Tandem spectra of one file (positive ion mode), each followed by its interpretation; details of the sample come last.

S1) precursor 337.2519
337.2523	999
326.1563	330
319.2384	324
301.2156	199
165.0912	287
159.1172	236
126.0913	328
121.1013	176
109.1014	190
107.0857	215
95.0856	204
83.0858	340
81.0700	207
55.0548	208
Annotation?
Ion formula probably C24H33O+. A better scan would help confirm this. (p = 0.83). It comes off at 235 s.
Fragment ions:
- 55.0548: C4H7+
- 81.0700: C6H9+
- 83.0858: C6H11+
- 95.0856: C7H11+
- 107.0857: C8H11+
- 109.1014: C8H13+
- 121.1013: C9H13+
- 159.1172: C12H15+
- 337.2523: C24H33O+ (precursor)

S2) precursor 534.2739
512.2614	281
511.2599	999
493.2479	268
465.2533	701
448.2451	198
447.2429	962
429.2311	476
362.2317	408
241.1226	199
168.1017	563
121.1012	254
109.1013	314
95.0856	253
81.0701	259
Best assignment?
Low-mass fragments fit 121.1012 C9H13+, 109.1013 C8H13+, 95.0856 C7H11+, 81.0701 C6H9+. Formula: undetermined. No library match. It comes off at 236 s.

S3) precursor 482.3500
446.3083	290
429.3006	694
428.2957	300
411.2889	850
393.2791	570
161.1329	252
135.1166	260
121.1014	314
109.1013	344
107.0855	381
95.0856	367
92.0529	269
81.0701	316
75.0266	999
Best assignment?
Likely formula C27H44O6 ([M+NH4]+, ion C27H48NO6+). Class: Steroids and steroid derivatives. (p = 0.88). It comes off at 236 s.
Fragment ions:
- 81.0701: C6H9+
- 95.0856: C7H11+
- 107.0855: C8H11+
- 109.1013: C8H13+
- 121.1014: C9H13+
- 135.1166: C10H15+
- 161.1329: C12H17+
- 393.2791: C27H37O2+ (loss of H11NO4)
- 411.2889: C27H39O3+ (loss of H9NO3)
- 429.3006: C27H41O4+ (loss of 2 H2O + NH3)

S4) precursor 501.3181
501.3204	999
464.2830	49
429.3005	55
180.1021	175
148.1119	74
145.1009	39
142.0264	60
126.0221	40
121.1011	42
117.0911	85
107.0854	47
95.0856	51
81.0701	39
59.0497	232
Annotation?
Ion formula probably C30H45O6+. A better scan would help confirm this. (p = 0.73). It comes off at 237 s.
Fragment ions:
- 59.0497: C3H7O+
- 81.0701: C6H9+
- 95.0856: C7H11+
- 107.0854: C8H11+
- 117.0911: C6H13O2+
- 121.1011: C9H13+
- 142.0264: C6H6O4+•
- 145.1009: C11H13+
- 429.3005: C27H41O4+ (loss of C3H4O2)
- 501.3204: C30H45O6+ (precursor)

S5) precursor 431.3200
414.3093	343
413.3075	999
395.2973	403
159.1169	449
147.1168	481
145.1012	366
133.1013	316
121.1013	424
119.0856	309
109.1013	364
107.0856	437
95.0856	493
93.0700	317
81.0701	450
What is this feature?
Neutral losses: 2 H2O to 395.2973. Low-mass fragments fit 159.1169 C12H15+, 147.1168 C11H15+, 145.1012 C11H13+, 133.1013 C10H13+, 121.1013 C9H13+, 119.0856 C9H11+, 109.1013 C8H13+, 107.0856 C8H11+, 95.0856 C7H11+, 93.0700 C7H9+, 81.0701 C6H9+. Ranked ion formulas (unconfirmed): C24H47O4S+ (score 0.28, explains 95%). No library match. It comes off at 237 s.

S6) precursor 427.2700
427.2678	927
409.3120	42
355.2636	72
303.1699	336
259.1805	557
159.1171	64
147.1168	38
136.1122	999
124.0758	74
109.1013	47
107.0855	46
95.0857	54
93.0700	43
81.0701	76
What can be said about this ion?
Low-mass fragments fit 159.1171 C12H15+, 136.1122 C9H14N+, 95.0857 C7H11+, 81.0701 C6H9+. Ranked ion formulas (unconfirmed): C24H35N4O3+ (score 0.09, explains 97%). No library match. It comes off at 237 s.

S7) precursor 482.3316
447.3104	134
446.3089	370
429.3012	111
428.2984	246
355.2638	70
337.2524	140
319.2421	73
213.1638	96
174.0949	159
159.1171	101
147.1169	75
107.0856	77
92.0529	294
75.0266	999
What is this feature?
Tentatively CSCCNC(=O)CCC(C)C1CCC2C3C(O)C(O)C4CC(O)CCC4(C)C3CCC12C (C27H47NO4S, [M+H]+). (p = 0.55). It comes off at 237 s.
Ranked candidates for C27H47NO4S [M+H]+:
- CSCCNC(=O)CCC(C)C1CCC2C3C(O)C(O)C4CC(O)CCC4(C)C3CCC12C, p=55%
- CSCCNC(=O)CCC(C)C1CCC2C3C(O)CC4CC(O)CCC4(C)C3CC(O)C12C, p=17%
- none of these, p=28%
Fragment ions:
- 75.0266: C3H7S+
- 92.0529: C3H10NS+
- 107.0856: C8H11+
- 147.1169: C11H15+
- 159.1171: C12H15+
- 174.0949: C8H16NOS+
- 213.1638: C16H21+
- 319.2421: C24H31+
- 337.2524: C24H33O+
- 355.2638: C24H35O2+
- 428.2984: C27H42NOS+ (loss of 3 H2O)
- 446.3089: C27H44NO2S+ (loss of 2 H2O)

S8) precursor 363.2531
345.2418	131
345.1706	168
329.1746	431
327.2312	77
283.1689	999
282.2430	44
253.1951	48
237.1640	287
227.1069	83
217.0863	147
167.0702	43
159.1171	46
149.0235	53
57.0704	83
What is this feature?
Likely formula C22H34O4 ([M+H]+, ion C22H35O4+). (p = 0.83). It comes off at 238 s.
Fragment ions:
- 57.0704: C4H9+
- 149.0235: C8H5O3+
- 159.1171: C12H15+
- 167.0702: C9H11O3+
- 253.1951: C19H25+
- 283.1689: C19H23O2+ (loss of C3H12O2)
- 327.2312: C22H31O2+ (loss of 2 H2O)
- 345.2418: C22H33O3+ (loss of H2O)

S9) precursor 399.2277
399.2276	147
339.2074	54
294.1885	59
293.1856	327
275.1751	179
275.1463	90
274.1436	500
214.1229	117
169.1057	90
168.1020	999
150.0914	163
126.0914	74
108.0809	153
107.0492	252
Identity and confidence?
Likely formula C23H30N2O4 ([M+H]+, ion C23H31N2O4+). (p = 0.83). It comes off at 238 s.
Fragment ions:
- 107.0492: C7H7O+
- 108.0809: C7H10N+
- 126.0914: C7H12NO+
- 150.0914: C9H12NO+
- 168.1020: C9H14NO2+
- 214.1229: C14H16NO+
- 274.1436: C16H20NO3+
- 275.1751: C16H23N2O2+
- 293.1856: C16H25N2O3+
- 339.2074: C21H27N2O2+ (loss of C2H4O2)
- 399.2276: C23H31N2O4+ (precursor)

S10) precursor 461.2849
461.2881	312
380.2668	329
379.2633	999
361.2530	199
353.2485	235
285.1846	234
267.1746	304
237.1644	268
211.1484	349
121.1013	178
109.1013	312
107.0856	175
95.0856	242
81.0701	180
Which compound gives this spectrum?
Low-mass fragments fit 121.1013 C9H13+, 109.1013 C8H13+, 107.0856 C8H11+, 95.0856 C7H11+, 81.0701 C6H9+. Formula: undetermined. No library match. It comes off at 238 s.

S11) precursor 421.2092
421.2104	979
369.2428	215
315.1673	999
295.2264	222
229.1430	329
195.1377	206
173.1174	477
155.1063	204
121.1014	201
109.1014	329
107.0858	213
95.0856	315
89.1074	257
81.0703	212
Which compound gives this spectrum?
Likely formula C23H30N2O4 ([M+Na]+, ion C23H30N2NaO4+). Another ion of the same compound would help confirm this. (p = 0.79). It comes off at 239 s.
Fragment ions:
- 81.0703: C6H9+
- 89.1074: C4H13N2+
- 95.0856: C7H11+
- 107.0858: C8H11+
- 109.1014: C8H13+
- 121.1014: C9H13+
- 155.1063: C9H15O2+
- 173.1174: C9H17O3+
- 195.1377: C12H19O2+
- 229.1430: C12H21O4+
- 315.1673: C16H24N2NaO3+
- 421.2104: C23H30N2NaO4+ (precursor)

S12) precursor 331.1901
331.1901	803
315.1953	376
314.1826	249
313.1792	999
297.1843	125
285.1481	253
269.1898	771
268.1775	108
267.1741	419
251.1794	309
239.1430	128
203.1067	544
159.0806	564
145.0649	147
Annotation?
[M+H]+ of C20H26O4; probably 15-Hydroxy-7-oxodehydroabietic acid, CC(C)(O)c1ccc2c(c1)C(=O)CC1C(C)(C(=O)O)CCCC21C or a near isomer. Class: Prenol lipids. (p = 0.73). It comes off at 239 s.
Ranked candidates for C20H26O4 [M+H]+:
- 15-Hydroxy-7-oxodehydroabietic acid, CC(C)(O)c1ccc2c(c1)C(=O)CC1C(C)(C(=O)O)CCCC21C, p=46%
- CC(CO)c1ccc2c(c1)C(=O)CC1C(C)(C(=O)O)CCCC21C (in silico), p=3%
- none of these, p=51%
Fragment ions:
- 145.0649: C10H9O+
- 159.0806: C11H11O+
- 203.1067: C13H15O2+
- 239.1430: C17H19O+ (loss of C3H8O3)
- 251.1794: C19H23+ (loss of CH4O4)
- 267.1741: C19H23O+ (loss of CH2O2 + H2O)
- 269.1898: C19H25O+ (loss of CH2O3)
- 285.1481: C18H21O3+ (loss of C2H6O)
- 313.1792: C20H25O3+ (loss of H2O)
- 331.1901: C20H27O4+ (precursor)

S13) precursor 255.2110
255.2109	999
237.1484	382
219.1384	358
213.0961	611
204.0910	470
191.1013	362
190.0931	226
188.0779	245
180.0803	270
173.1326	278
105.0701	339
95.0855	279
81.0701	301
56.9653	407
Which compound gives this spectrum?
Ion formula probably C19H27+. A better scan would help confirm this. Much of the strong signal is not assigned to this ion. It comes off at 240 s.

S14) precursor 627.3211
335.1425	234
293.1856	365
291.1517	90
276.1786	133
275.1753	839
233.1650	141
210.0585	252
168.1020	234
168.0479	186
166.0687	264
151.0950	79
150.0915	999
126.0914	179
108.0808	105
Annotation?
Ion formula probably C33H47N4O6S+. (p = 0.81). It comes off at 240 s.
Fragment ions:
- 108.0808: C7H10N+
- 126.0914: C7H12NO+
- 150.0915: C9H12NO+
- 166.0687: C9H12NS+
- 168.0479: C8H10NOS+
- 168.1020: C9H14NO2+
- 210.0585: C10H12NO2S+
- 233.1650: C14H21N2O+
- 275.1753: C16H23N2O2+
- 291.1517: C16H23N2OS+
- 293.1856: C16H25N2O3+

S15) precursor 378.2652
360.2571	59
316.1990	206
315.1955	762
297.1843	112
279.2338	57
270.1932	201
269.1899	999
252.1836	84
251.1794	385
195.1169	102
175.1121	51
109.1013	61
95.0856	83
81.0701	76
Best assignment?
Likely formula C22H32O4 ([M+NH4]+, ion C22H36NO4+). Class: Prenol lipids. (p = 0.85). It comes off at 240 s.
Fragment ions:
- 81.0701: C6H9+
- 95.0856: C7H11+
- 109.1013: C8H13+
- 175.1121: C12H15O+
- 195.1169: C15H15+
- 251.1794: C19H23+
- 269.1899: C19H25O+
- 279.2338: C18H31O2+ (loss of C4H5NO2)
- 297.1843: C20H25O2+ (loss of C2H11NO2)
- 315.1955: C20H27O3+ (loss of C2H9NO)

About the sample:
Organism: Rattus norvegicus
MS platform: Q Exactive
This injection: material: feces
Study: ONR RatStudy
Accession: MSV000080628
